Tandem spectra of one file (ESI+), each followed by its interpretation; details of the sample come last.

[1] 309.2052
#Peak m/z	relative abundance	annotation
67.0546	13	C5H7+
79.0545	36	C6H7+
81.0700	27	C6H9+
91.0541	11	C7H7+
93.0700	37	C7H9+
95.0856	16	C7H11+
107.0492	47	C7H7O+
107.0854	26	C8H11+
109.0646	36	C7H9O+
119.0848	23	C9H11+
121.0649	100	C8H9O+
133.1010	10	C10H13+
149.0597	44	C9H9O2+
309.2055	32	C18H29O4+ (precursor)
What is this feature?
Tentative composition C18H29O4+. A better scan would help confirm this. Confidence 0.73. Elutes at 302 s.

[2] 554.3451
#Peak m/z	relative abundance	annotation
59.0735	7
59.9949	5
72.0809	7	C4H10N+
78.9709	5
86.0964	10	C5H12N+
104.1069	76	C5H14NO+
116.9336	6
184.0730	100	C5H15NO4P+
426.7195	6
Annotation?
A weak lead: PC 18:0;O, C26H52NO9P, [M+H]+. Confidence 0.90. Elutes at 322 s.

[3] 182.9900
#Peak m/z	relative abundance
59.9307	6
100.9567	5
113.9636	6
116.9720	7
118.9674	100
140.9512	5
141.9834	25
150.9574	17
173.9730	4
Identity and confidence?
Likely inorganic or metal-containing ion. Confidence 0.80. Elutes at 315 s.

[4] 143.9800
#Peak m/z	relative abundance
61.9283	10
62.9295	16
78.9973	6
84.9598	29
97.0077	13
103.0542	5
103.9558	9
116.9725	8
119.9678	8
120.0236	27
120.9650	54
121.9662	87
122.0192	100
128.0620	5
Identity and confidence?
Likely inorganic or metal-containing ion. Confidence 0.80. Elutes at 322 s.

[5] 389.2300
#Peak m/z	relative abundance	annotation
60.0813	5
85.0286	78	C4H5O2+
86.0320	4
114.9877	4
144.1018	6
274.3148	4
389.2307	100	C21H34NaO5+ (precursor)
Identity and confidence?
C21H34NaO5+; most likely C21H34O5 as [M+Na]+. No structure assigned. A better scan would help confirm this. Confidence 0.75. Elutes at 316 s.
Candidates for C21H34O5 [M+Na]+, with the chance of each: Cortolone, CC12CCC(O)CC1CCC1C2C(=O)CC2(C)C1CCC2(O)C(O)CO 0.35; COC1CC2(CCC3(O2)C(C)C(=O)CC2C(C)(C)C(O)CCC23C)CO1 0.03; none of these 0.62

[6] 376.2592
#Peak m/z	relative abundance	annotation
57.0704	12	C4H9+ (piece *C(C)(C)C)
126.0548	2	C6H8NO2+
209.1284	6	C11H17N2O2+
218.1290	2	C12H16N3O+
219.1129	1	C12H15N2O2+
275.1746	4	C16H23N2O2+ (piece *c1cc(NC(=O)C(C)(C)C)cc(NC(=O)C(C)(C)C)c1)
292.2016	6	C16H26N3O2+ (piece *Nc1cc(NC(=O)C(C)(C)C)cc(NC(=O)C(C)(C)C)c1)
293.1849	7
302.1860	16	C17H24N3O2+ (C4H10O lost)
303.1891	1
358.2477	2
376.2596	100	C21H34N3O3+ (precursor)
What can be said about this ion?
Likely CC(C)(C)C(=O)Nc1cc(NC(=O)C(C)(C)C)cc(NC(=O)C(C)(C)C)c1 (C21H33N3O3, [M+H]+). Confidence 0.74. Elutes at 319 s.
Candidates for C21H33N3O3 [M+H]+, with the chance of each: CC(C)(C)C(=O)Nc1cc(NC(=O)C(C)(C)C)cc(NC(=O)C(C)(C)C)c1 0.74; none of these 0.26

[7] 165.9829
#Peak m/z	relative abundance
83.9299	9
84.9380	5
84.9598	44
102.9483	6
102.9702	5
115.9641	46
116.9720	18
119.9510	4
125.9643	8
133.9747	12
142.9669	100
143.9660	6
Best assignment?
Likely inorganic or metal-containing ion. Confidence 0.80. Elutes at 322 s.

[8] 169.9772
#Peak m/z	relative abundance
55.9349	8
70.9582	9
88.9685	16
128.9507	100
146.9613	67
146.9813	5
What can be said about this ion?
Likely inorganic or metal-containing ion. Confidence 0.80. Elutes at 302 s.

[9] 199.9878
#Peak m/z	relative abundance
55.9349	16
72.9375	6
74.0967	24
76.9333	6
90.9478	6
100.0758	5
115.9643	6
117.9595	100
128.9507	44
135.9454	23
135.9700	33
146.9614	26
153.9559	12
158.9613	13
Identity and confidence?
Likely inorganic or metal-containing ion. Confidence 0.80. Elutes at 314 s.

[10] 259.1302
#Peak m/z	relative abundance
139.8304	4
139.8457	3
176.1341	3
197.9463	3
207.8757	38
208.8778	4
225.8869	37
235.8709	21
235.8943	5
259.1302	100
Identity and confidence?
Likely inorganic or metal-containing ion. Confidence 0.80. Elutes at 315 s.

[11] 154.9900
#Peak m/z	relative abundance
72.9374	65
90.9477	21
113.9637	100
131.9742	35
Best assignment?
Likely inorganic or metal-containing ion. Confidence 0.80. Elutes at 322 s.

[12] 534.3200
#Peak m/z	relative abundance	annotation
60.0815	5	C3H10N+
86.0968	16	C5H12N+
104.1070	75	C5H14NO+
125.0001	4	C2H6O4P+
184.0734	100	C5H15NO4P+
534.3196	6	C26H49NO8P+ (precursor)
Best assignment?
Likely the lipid PC 18:2 (C26H48NO8P, [M+H]+). Confidence 0.88. Elutes at 309 s.

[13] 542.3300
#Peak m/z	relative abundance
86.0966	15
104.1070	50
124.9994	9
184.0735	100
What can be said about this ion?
Low-mass fragments fit 104.1070 C5H14NO+, 86.0966 C5H12N+. Often a marker: 104.1070 (choline); isomers are possible. Ranked ion formulas (unconfirmed): C26H49NNaO9+, score 0.30. Elutes at 308 s.

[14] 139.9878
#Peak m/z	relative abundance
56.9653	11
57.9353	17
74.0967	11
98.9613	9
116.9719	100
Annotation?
Likely inorganic or metal-containing ion. Confidence 0.80. Elutes at 320 s.

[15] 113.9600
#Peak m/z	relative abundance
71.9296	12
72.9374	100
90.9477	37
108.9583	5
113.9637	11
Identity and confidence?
Likely inorganic or metal-containing ion. Confidence 0.80. Elutes at 306 s.

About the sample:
Sample origin: Mus musculus
Instrument: Q Exactive
Study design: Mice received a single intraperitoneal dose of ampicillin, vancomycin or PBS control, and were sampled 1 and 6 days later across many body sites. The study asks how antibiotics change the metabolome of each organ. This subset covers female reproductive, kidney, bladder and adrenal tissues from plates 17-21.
Sample: material: uterus; extract: methanol-water (1:1); method: C18 reverse phase, positive ESI, Q Exactive; sex: female
Data set: ABX 3D Mouse Plates 17-21
Accession: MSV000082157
